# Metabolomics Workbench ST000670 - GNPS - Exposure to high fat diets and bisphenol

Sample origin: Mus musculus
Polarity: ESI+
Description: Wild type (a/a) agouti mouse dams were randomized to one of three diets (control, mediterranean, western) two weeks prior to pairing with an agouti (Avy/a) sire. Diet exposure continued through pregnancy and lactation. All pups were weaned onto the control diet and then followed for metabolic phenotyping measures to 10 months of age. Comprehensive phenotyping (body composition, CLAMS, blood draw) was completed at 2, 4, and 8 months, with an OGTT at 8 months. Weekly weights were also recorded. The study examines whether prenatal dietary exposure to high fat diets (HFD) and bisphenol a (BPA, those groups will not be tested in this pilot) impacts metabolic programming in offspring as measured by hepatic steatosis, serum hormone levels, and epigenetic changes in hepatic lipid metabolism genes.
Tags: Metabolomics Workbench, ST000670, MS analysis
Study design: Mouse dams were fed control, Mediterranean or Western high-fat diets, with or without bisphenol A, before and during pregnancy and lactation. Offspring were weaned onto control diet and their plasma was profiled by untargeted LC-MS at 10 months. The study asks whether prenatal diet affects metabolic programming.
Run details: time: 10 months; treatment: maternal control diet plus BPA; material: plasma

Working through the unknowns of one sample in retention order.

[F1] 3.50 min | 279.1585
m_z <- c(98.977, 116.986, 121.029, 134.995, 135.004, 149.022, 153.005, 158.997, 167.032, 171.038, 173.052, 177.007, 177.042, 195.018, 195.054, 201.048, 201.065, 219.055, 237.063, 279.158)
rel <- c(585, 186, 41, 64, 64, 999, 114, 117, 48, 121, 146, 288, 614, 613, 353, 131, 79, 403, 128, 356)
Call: C16H23O4+; most likely C16H22O4 as [M+H]+. No structure assigned. Some main peaks are unassigned, so the spectrum may be mixed.

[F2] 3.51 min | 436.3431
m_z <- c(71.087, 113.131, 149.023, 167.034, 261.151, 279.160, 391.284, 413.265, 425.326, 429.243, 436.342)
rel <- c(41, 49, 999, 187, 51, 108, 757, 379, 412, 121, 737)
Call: C26H46NO4+; most likely C26H42O4 as [M+NH4]+. No structure assigned. Class: Benzene and substituted derivatives. This scan alone may not settle the call.
Annotated peaks: 71.087 = C5H11+ | 149.023 = C8H5O3+ | 167.034 = C8H7O4+ | 279.160 = C16H23O4+ | 391.284 = C24H39O4+ (loss of C2H7N) | 436.342 = precursor

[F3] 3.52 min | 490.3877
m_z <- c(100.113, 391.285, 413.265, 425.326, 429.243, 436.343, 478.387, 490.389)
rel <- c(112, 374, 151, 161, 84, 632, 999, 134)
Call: By mass alone: 100.113 C6H14N+. Candidate ion formulas, none certain: C30H52NO4+ (score 0.35, explains 66%).

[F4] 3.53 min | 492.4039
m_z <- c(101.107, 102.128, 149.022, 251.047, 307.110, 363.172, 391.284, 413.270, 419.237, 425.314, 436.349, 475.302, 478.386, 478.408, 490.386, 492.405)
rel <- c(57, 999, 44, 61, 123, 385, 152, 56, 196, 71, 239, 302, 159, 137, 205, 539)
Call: Tentative composition C30H54NO4+. This scan alone may not settle the call.

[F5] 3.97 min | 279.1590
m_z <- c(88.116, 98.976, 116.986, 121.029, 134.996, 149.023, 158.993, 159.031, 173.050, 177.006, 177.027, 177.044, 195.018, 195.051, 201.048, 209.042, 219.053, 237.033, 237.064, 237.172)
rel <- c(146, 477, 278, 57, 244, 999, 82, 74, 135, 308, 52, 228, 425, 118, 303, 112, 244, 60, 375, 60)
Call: C16H23O4+; most likely C16H22O4 as [M+H]+. No structure assigned. Some main peaks are unassigned, so the spectrum may be mixed.

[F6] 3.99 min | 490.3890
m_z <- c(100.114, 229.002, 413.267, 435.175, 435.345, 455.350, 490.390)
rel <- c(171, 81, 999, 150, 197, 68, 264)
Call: Tentative composition C30H52NO4+. This scan alone may not settle the call. Some main peaks are unassigned, so the spectrum may be mixed.

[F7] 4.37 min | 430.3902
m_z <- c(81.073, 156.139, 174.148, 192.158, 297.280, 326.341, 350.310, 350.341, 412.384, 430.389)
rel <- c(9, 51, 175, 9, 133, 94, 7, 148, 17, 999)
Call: Tentative composition C25H52NO4+.
Annotated peaks: 156.139 = C9H18NO+ | 174.148 = C9H20NO2+ | 297.280 = C19H37O2+ | 326.341 = C21H44NO+ | 350.341 = C23H44NO+ (loss of C2H8O3) | 430.389 = precursor

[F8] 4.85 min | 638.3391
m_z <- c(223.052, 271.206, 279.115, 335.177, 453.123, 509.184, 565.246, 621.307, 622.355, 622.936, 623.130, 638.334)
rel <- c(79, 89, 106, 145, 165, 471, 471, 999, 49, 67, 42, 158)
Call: Tentative composition C33H54NO7P2+.
Possible structures for C33H50O7P2 [M+NH4]+ (probability): CC(C)(C)c1ccc(OP2OCC3(CO2)COP(=O)(Oc2ccc(C(C)(C)C)cc2C(C)(C)C)OC3)c(C(C)(C)C)c1, p=0.39 | something else, p=0.61
Annotated peaks: 223.052 = C11H12O3P+ | 271.206 = C19H27O+ | 279.115 = C15H20O3P+ | 453.123 = C21H27O7P2+ | 509.184 = C25H35O7P2+ | 565.246 = C29H43O7P2+ (loss of C4H11N) | 621.307 = C33H51O7P2+ (loss of NH3) | 638.334 = precursor

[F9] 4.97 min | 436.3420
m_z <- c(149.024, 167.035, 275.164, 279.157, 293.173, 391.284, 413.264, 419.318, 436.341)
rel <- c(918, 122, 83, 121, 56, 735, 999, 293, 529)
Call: C26H46NO4+; most likely C26H42O4 as [M+NH4]+. No structure assigned. This scan alone may not settle the call.
Annotated peaks: 149.024 = C8H5O3+ | 167.035 = C8H7O4+ | 293.173 = C17H25O4+ | 391.284 = C24H39O4+ (loss of C2H7N) | 419.318 = C26H43O4+ (loss of NH3) | 436.341 = precursor

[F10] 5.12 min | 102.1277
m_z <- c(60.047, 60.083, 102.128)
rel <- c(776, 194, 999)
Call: Tentative composition C6H16N+.

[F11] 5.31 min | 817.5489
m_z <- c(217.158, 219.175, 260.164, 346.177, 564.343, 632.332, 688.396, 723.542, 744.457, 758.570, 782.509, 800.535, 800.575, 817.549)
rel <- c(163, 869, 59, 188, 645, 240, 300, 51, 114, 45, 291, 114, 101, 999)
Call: C48H73N4O7+; most likely C48H69N3O7 as [M+NH4]+. No structure assigned.
Possible structures for C48H69N3O7 [M+NH4]+ (probability): CC(C)(C)c1cc(Cn2c(=O)n(Cc3cc(C(C)(C)C)c(O)c(C(C)(C)C)c3)c(=O)n(C(O)c3cc(C(C)(C)C)c(O)c(C(C)(C)C)c3)c2=O)cc(C(C)(C)C)c1O (in silico), p=0.12 | CC(C)(C)c1cc(Cn2c(=O)n(Cc3cc(C(C)(C)C)c(O)c(C(C)(C)C)c3)c(=O)n(Cc3cc(C(C)(C)C)c(O)c(C(C)(C)CO)c3)c2=O)cc(C(C)(C)C)c1O (in silico), p=0.04 | something else, p=0.84
Annotated peaks: 217.158 = C15H21O+ | 219.175 = C15H23O+ | 260.164 = C16H22NO2+ | 346.177 = C18H24N3O4+ | 564.343 = C33H46N3O5+ | 632.332 = C36H46N3O7+ | 688.396 = C40H54N3O7+ | 744.457 = C44H62N3O7+ (loss of C4H11N) | 782.509 = C48H68N3O6+ (loss of H2O + NH3) | 817.549 = precursor

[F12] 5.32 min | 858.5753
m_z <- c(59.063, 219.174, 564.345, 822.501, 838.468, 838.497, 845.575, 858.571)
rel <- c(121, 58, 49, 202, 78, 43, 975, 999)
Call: Tentative composition C50H76N5O7+. This ion alone may not settle the call. Some main peaks are unassigned, so the spectrum may be mixed.

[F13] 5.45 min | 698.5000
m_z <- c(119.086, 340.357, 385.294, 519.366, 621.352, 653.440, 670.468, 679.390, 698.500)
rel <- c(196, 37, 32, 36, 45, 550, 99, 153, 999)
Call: Precursor loses C2H4 to 670.468, C2H7N to 653.440. By mass alone: 119.086 C9H11+. Candidate ion formulas, none certain: C42H68NO7+ (score 0.23, explains 70%); C35H73NO10P+ (score 0.08, explains 73%).

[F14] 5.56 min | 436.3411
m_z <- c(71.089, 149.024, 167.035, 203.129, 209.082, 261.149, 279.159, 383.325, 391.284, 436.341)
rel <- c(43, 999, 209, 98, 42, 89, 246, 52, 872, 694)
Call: C26H46NO4+; most likely C26H42O4 as [M+NH4]+. No structure assigned. This scan alone may not settle the call.
Annotated peaks: 149.024 = C8H5O3+ | 167.035 = C8H7O4+ | 203.129 = C10H19O4+ | 209.082 = C11H13O4+ | 279.159 = C16H23O4+ | 391.284 = C24H39O4+ (loss of C2H7N) | 436.341 = precursor

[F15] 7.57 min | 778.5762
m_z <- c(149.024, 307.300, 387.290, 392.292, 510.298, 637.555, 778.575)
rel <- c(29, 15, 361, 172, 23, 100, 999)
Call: A weak lead: PE O-40:6, C45H80NO7P, [M+H]+.
Annotated peaks: 149.024 = C8H5O3+ | 307.300 = C21H39O+ | 387.290 = C25H39O3+ | 392.292 = C20H43NO4P+ | 510.298 = C27H45NO6P+ | 778.575 = precursor

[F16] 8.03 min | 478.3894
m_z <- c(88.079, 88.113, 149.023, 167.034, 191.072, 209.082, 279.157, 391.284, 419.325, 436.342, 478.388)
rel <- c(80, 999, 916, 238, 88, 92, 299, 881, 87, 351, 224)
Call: Tentative composition C29H52NO4+.
Annotated peaks: 88.113 = C5H14N+ | 149.023 = C8H5O3+ | 167.034 = C8H7O4+ | 191.072 = C11H11O3+ | 209.082 = C11H13O4+ | 391.284 = C24H39O4+ (loss of C5H13N) | 436.342 = C26H46NO4+ (loss of C3H6) | 478.388 = precursor

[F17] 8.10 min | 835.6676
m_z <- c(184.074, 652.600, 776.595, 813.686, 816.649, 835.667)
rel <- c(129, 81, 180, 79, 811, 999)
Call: Probably SM 42:2;O2, C47H93N2O6P, as [M+Na]+.
Annotated peaks: 776.595 = C44H84NNaO6P+ (loss of C3H9N) | 835.667 = precursor

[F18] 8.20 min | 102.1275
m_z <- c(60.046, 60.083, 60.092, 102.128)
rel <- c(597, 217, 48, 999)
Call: Tentative composition C6H16N+.

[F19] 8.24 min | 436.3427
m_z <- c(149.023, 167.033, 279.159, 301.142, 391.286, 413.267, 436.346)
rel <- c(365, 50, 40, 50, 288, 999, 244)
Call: Composition C26H46NO4+; not identified further. This scan alone may not settle the call. Some main peaks are unassigned, so the spectrum may be mixed.
